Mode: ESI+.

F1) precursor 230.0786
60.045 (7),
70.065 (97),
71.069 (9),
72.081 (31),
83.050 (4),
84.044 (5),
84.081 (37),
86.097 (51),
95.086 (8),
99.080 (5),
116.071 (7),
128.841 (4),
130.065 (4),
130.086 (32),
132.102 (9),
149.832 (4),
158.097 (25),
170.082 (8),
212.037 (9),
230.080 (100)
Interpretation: Best ion formula, uncertain: C11H13NNaO3+. Another ion of the same compound would help confirm this. tR 116 s.
Peaks: 60.045 C2H6NO+ (loss of C9H7NaO2); 70.065 C4H8N+ (loss of C7H5NaO3); 72.081 C4H10N+ (loss of C7H3NaO3); 83.050 C5H7O+ (loss of C6H6NNaO2); 84.044 C4H6NO+ (loss of C7H7NaO2); 84.081 C5H10N+ (loss of C6H3NaO3); 95.086 C7H11+ (loss of C4H2NNaO3); 99.080 C6H11O+ (loss of C5H2NNaO2); 116.071 C5H10NO2+ (loss of C6H3NaO); 130.065 C9H8N+ (loss of C2H5NaO3); 170.082 C8H12NO3+ (loss of C3HNa); 230.080 precursor

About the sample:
Organism: Homo sapiens
MS platform: Q Exactive
Preparation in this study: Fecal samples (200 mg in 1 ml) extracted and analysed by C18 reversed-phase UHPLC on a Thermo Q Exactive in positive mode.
Sample metadata: treatment: stored dry (no buffer); material: stool; method: C18 RP UHPLC positive, Q Exactive
Data set: Neurogerm Core buffer-stored samples.
